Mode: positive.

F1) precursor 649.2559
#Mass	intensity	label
268.097	42	C16H14NO3+
308.089	38
319.096	75
328.102	97
333.113	453
334.114	58
336.125	1000
336.723	79
337.125	824
338.126	87
342.118	449
343.120	71
489.678	231
490.180	200
490.680	78
Call: Ion formula probably C36H38N2NaO8+. This scan alone may not settle the call. Elutes at 301 s.

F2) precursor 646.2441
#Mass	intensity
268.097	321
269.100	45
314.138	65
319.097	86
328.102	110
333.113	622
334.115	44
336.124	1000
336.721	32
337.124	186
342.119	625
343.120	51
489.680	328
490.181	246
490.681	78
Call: Tentative formulas, best first: C39H36NO8+ (score 0.13, explains 83%). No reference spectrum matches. Elutes at 301 s.

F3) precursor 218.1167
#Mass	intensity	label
162.091	322	C10H12NO+ (C3H4O lost)
184.112	227
190.045	94
190.084	305	C11H12NO2+ (C2H4 lost)
191.094	95
212.105	169
218.118	1000	precursor
Call: C13H16NO2+; most likely C13H15NO2 as [M+H]+. No structure assigned. This scan alone may not settle the call. Elutes at 308 s.

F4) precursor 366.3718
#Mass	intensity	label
284.294	1000	C18H38NO+ (C6H10 lost)
285.298	162
366.371	491	precursor
Call: Tentatively N-cyclohexyloctadecanamide, CCCCCCCCCCCCCCCCCC(=O)NC1CCCCC1 or a related isomer (C24H47NO, [M+H]+). Elutes at 538 s.
Candidates for C24H47NO [M+H]+, with the chance of each: N-cyclohexyloctadecanamide, CCCCCCCCCCCCCCCCCC(=O)NC1CCCCC1 (0.66); other (0.34)

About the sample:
Run type: standard
Material: retention time standard mix
Project: 3D Nightshades Soils, Blanks, Standards
